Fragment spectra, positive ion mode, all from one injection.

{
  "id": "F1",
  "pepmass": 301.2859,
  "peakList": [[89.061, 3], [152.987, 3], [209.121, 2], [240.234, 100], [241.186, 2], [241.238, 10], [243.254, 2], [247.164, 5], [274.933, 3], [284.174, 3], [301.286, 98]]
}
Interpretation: Tentative composition C17H37N2O2+. Confidence 0.63. Retention 285 s.
Structure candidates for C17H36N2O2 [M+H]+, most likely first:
- lauramidopropyl dimethylamine oxide, CCCCCCCCCCCC(=O)NCCC[N+](C)(C)[O-] 46%
- none of these 54%
Annotated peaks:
- 240.234 C15H30NO+ loss of C2H7NO
- 301.286 precursor

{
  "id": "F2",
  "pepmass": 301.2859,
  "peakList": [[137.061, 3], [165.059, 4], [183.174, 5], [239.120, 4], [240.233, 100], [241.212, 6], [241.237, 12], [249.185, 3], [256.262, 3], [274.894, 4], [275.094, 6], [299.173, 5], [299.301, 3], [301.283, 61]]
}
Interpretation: Tentative composition C17H37N2O2+. Confidence 0.51. Retention 286 s.
Structure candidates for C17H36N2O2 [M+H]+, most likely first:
- lauramidopropyl dimethylamine oxide, CCCCCCCCCCCC(=O)NCCC[N+](C)(C)[O-] 30%
- N-[3-(2-hydroxyethylamino)propyl]dodecanamide, CCCCCCCCCCCC(=O)NCCCNCCO 7%
- none of these 63%
Annotated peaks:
- 183.174 C12H23O+ loss of C5H14N2O
- 240.233 C15H30NO+ loss of C2H7NO
- 301.283 precursor

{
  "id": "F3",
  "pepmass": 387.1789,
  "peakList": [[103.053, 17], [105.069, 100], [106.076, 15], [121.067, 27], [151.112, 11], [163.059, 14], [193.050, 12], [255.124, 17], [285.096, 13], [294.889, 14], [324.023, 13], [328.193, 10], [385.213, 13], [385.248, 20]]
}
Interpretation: Tentatively Cc1ccc(C2OC3COC(c4ccc(C)cc4)OC3C(C(O)CO)O2)cc1 (C22H26O6, [M+H]+). Confidence 0.66. Retention 288 s.
Structure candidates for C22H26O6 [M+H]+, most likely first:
- Cc1ccc(C2OC3COC(c4ccc(C)cc4)OC3C(C(O)CO)O2)cc1 66%
- none of these 34%
Annotated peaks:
- 105.069 C8H9+
- 151.112 C10H15O+
- 163.059 C6H11O5+
- 193.050 C10H9O4+ loss of C12H18O2
- 255.124 C13H19O5+ loss of C9H8O

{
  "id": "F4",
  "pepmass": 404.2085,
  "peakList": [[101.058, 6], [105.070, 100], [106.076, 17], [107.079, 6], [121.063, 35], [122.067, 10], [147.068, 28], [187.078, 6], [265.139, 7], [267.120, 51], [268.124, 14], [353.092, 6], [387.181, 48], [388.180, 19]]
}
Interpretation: Tentative composition C22H30NO6+. This scan alone may not settle the call. Confidence 0.80. Retention 289 s.
Annotated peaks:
- 101.058 C5H9O2+
- 105.070 C8H9+
- 121.063 C8H9O+
- 147.068 C9H9NO+•
- 387.181 C22H27O6+ loss of NH3

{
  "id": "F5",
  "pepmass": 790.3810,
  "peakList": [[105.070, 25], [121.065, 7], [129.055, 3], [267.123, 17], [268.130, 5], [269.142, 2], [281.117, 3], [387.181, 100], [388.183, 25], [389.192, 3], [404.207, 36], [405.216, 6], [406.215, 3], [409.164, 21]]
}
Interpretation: Tentative composition C44H56NO12+. Another ion of the same compound would help confirm this. Confidence 0.60. Retention 290 s.
Annotated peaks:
- 105.070 C8H9+
- 121.065 C8H9O+
- 267.123 C14H19O5+
- 387.181 C22H27O6+
- 404.207 C22H30NO6+
- 409.164 C24H25O6+

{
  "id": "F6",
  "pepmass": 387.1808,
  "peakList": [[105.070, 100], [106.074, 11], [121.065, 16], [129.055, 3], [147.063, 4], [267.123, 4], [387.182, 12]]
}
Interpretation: Tentatively Cc1ccc(C2OC3COC(c4ccc(C)cc4)OC3C(C(O)CO)O2)cc1 (C22H26O6, [M+H]+). Confidence 0.50. Retention 291 s.
Structure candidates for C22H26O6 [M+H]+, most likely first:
- Cc1ccc(C2OC3COC(c4ccc(C)cc4)OC3C(C(O)CO)O2)cc1 50%
- Cc1ccc(C2OCC(C3OC(c4ccc(C)cc4)OC3C(O)CO)O2)cc1 5%
- Cc1ccc(C2OCC(C(O)C(O)C3COC(c4ccc(C)cc4)O3)O2)cc1 4%
- none of these 41%
Annotated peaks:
- 105.070 C8H9+
- 121.065 C8H9O+
- 267.123 C14H19O5+ loss of C8H8O
- 387.182 precursor

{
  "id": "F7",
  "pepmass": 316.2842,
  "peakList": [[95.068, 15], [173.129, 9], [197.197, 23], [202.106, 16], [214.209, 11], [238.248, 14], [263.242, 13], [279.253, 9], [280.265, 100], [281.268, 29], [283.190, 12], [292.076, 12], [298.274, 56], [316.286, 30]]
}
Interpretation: C18H38NO3+; most likely C18H37NO3 as [M+H]+. No structure assigned. Confidence 0.74. Retention 294 s.
Annotated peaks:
- 280.265 C18H34NO+ loss of 2 H2O
- 298.274 C18H36NO2+ loss of H2O
- 316.286 precursor

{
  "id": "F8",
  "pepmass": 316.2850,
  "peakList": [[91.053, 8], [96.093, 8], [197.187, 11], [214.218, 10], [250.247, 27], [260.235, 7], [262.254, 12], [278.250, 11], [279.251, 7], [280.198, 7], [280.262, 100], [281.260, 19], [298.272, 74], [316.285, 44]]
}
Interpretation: C18H38NO3+; most likely C18H37NO3 as [M+H]+. No structure assigned. Confidence 0.78. Retention 294 s.
Annotated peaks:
- 262.254 C18H32N+ loss of 3 H2O
- 280.262 C18H34NO+ loss of 2 H2O
- 298.272 C18H36NO2+ loss of H2O
- 316.285 precursor

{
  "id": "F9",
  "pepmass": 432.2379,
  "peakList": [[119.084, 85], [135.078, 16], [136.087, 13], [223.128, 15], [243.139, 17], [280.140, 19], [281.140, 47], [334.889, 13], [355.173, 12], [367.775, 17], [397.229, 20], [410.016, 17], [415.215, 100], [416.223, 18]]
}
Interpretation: The ion is C24H34NO6+. This scan alone may not settle the call. Retention 314 s.

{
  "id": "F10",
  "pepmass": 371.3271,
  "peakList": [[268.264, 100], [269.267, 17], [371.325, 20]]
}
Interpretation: Tentative composition C21H43N2O3+. Confidence 0.77. Retention 316 s.
Annotated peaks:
- 268.264 C17H34NO+ loss of C4H9NO2
- 371.325 precursor

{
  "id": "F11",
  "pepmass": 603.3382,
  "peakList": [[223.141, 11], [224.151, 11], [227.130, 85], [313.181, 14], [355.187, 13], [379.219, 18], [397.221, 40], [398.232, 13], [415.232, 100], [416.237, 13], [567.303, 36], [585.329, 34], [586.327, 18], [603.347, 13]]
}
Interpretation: Tentative composition C30H51O12+. This scan alone may not settle the call. Retention 318 s.

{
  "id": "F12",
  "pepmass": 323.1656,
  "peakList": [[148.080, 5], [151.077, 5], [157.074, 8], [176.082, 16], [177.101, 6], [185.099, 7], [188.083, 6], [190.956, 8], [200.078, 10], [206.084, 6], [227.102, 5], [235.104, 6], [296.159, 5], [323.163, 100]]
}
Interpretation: Tentative composition C21H23O3+. This scan alone may not settle the call. Retention 320 s.

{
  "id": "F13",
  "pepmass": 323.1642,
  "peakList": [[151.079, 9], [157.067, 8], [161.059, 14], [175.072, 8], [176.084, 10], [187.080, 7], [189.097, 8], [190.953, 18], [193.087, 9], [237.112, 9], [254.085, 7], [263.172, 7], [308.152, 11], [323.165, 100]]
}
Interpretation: The ion is C21H23O3+. This scan alone may not settle the call. Retention 321 s.

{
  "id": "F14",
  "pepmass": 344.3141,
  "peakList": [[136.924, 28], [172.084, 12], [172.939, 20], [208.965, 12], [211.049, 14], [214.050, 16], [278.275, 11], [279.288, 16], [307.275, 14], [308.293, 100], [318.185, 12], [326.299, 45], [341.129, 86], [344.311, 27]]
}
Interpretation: The ion is C20H42NO3+. Much of the strong signal is not assigned to this ion. Retention 324 s.

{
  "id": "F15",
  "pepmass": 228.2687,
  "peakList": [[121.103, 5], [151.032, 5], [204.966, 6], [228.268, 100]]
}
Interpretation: The ion is C15H34N+. This scan alone may not settle the call. Retention 327 s.

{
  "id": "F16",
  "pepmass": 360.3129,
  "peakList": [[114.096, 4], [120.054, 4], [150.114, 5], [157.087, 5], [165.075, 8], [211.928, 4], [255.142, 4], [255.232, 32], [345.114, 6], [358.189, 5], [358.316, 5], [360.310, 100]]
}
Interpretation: Tentative composition C20H42NO4+. This scan alone may not settle the call. Retention 327 s.

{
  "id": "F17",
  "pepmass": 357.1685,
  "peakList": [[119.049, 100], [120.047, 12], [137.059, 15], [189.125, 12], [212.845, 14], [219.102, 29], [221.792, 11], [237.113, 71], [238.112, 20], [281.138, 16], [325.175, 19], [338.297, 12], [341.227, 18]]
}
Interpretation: Tentative composition C21H25O5+. Confidence 0.61. Retention 329 s.
Annotated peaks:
- 119.049 C8H7O+
- 137.059 C8H9O2+
- 219.102 C13H15O3+ loss of C8H10O2
- 237.113 C13H17O4+ loss of C8H8O
- 281.138 C15H21O5+ loss of C6H4

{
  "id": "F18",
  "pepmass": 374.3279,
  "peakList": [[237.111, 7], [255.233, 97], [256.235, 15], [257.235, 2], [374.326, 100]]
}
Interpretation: [M]+ of C21H44NO4; a weak lead is bis(2-hydroxyethyl)-methyl-(2-tetradecanoyloxyethyl)azanium, CCCCCCCCCCCCCC(=O)OCC[N+](C)(CCO)CCO or something close to it. Confidence 0.57. Retention 331 s.
Structure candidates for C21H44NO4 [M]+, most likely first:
- bis(2-hydroxyethyl)-methyl-(2-tetradecanoyloxyethyl)azanium, CCCCCCCCCCCCCC(=O)OCC[N+](C)(CCO)CCO 57%
- none of these 43%
Annotated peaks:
- 255.233 C16H31O2+ loss of C5H13NO2
- 374.326 precursor

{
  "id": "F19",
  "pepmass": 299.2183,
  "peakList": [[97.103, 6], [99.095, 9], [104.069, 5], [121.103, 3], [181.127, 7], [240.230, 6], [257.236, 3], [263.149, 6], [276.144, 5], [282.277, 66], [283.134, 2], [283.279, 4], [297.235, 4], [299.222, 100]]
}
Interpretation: Tentative composition C15H32NaO4+. Another ion of the same compound would help confirm this. Retention 332 s.

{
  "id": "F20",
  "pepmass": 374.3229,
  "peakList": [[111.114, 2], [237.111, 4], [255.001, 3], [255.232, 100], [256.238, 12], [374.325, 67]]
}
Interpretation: [M]+ of C21H44NO4; a weak lead is bis(2-hydroxyethyl)-methyl-(2-tetradecanoyloxyethyl)azanium, CCCCCCCCCCCCCC(=O)OCC[N+](C)(CCO)CCO or something close to it. Confidence 0.56. Retention 332 s.
Structure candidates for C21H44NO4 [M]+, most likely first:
- bis(2-hydroxyethyl)-methyl-(2-tetradecanoyloxyethyl)azanium, CCCCCCCCCCCCCC(=O)OCC[N+](C)(CCO)CCO 56%
- none of these 44%
Annotated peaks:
- 255.232 C16H31O2+ loss of C5H13NO2
- 374.325 precursor

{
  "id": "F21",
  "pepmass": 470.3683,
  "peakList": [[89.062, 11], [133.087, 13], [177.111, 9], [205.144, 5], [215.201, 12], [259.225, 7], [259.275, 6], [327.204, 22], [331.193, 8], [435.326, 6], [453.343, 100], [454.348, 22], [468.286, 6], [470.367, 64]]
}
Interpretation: Tentative composition C23H52NO8+. Another ion of the same compound would help confirm this. Confidence 0.66. Retention 336 s.
Annotated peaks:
- 205.144 C10H21O4+
- 215.201 C13H27O2+
- 453.343 C23H49O8+ loss of NH3
- 470.367 precursor

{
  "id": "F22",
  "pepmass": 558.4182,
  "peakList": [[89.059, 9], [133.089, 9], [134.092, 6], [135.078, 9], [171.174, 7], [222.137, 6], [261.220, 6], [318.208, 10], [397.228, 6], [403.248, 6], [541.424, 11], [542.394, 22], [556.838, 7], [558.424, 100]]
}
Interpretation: The ion is C27H60NO10+. This scan alone may not settle the call. Retention 337 s.

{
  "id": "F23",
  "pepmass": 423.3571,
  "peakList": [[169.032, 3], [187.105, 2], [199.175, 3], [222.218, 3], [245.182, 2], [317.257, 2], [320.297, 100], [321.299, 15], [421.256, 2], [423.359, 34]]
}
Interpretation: Tentative composition C25H47N2O3+. This scan alone may not settle the call. Confidence 0.72. Retention 340 s.
Structure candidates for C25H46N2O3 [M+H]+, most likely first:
- CCCCCC=CCC=CCCCCCCCC(=O)NCCC[N+](C)(C)CC(=O)[O-] 28%
- none of these 72%
Annotated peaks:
- 320.297 C21H38NO+ loss of C4H9NO2
- 423.359 precursor

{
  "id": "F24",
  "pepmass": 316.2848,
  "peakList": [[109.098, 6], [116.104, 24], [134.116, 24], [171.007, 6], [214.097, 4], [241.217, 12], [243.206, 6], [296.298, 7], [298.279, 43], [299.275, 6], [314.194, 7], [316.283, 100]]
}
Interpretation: The ion is C18H38NO3+. This scan alone may not settle the call. Retention 344 s.

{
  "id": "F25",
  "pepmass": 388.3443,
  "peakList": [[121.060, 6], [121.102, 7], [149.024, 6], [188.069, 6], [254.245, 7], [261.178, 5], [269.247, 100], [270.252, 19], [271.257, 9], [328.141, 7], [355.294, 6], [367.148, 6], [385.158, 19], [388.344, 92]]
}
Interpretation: The ion is C22H46NO4+. This scan alone may not settle the call. Confidence 0.95. Retention 347 s.
Annotated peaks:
- 121.102 C9H13+
- 269.247 C17H33O2+ loss of C5H13NO2
- 388.344 precursor

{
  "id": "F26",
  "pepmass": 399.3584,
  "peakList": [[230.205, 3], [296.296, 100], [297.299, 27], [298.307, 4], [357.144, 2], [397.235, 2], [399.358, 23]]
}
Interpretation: [M+H]+ of C23H46N2O3; probably pendecamaine, CCCCCCCCCCCCCCCC(=O)NCCC[N+](C)(C)CC(=O)[O-] or a near isomer. This scan alone may not settle the call. Confidence 0.76. Retention 350 s.
Structure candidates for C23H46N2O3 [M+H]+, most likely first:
- pendecamaine, CCCCCCCCCCCCCCCC(=O)NCCC[N+](C)(C)CC(=O)[O-] 76%
- none of these 24%
Annotated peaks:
- 296.296 C19H38NO+ loss of C4H9NO2
- 399.358 precursor

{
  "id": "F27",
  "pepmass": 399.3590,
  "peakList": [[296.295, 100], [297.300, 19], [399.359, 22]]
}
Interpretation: [M+H]+ of C23H46N2O3; probably pendecamaine, CCCCCCCCCCCCCCCC(=O)NCCC[N+](C)(C)CC(=O)[O-] or a near isomer. Likely class: Carboxylic acids and derivatives. Confidence 0.80. Retention 352 s.
Structure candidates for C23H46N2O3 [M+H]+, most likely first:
- pendecamaine, CCCCCCCCCCCCCCCC(=O)NCCC[N+](C)(C)CC(=O)[O-] 80%
- none of these 20%
Annotated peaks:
- 296.295 C19H38NO+ loss of C4H9NO2
- 399.359 precursor

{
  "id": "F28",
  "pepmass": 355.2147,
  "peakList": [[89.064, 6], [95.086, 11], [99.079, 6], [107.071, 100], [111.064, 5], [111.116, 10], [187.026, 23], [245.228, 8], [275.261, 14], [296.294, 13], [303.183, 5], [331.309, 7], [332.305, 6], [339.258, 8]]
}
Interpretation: Tentative composition C16H35O6S+. Confidence 0.65. Retention 353 s.
Structure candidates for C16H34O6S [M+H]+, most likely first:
- 2-(2-dodecoxyethoxy)ethyl hydrogen sulfate, CCCCCCCCCCCCOCCOCCOS(=O)(=O)O 46%
- dodecyl 2-(2-hydroxyethoxy)ethyl sulfate, CCCCCCCCCCCCOS(=O)(=O)OCCOCCO 7%
- none of these 47%
Annotated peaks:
- 95.086 C7H11+
- 99.079 C6H11O+
- 107.071 C4H11O3+
- 111.116 C8H15+
- 187.026 C4H11O6S+ loss of C12H24

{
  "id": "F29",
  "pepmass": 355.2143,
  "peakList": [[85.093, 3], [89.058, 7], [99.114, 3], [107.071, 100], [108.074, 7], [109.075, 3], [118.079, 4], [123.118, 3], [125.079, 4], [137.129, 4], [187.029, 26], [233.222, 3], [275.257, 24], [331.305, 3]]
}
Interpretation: C16H35O6S+; most likely C16H34O6S as [M+H]+. No structure assigned. Another ion of the same compound would help confirm this. Confidence 0.77. Retention 354 s.
Annotated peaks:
- 107.071 C4H11O3+
- 275.257 C16H35O3+ loss of SO3

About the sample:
Organism: Homo sapiens
Instrument: maXis
Preparation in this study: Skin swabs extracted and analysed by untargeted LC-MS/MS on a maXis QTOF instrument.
Clinical group: healthy
Material: skin swab
Title: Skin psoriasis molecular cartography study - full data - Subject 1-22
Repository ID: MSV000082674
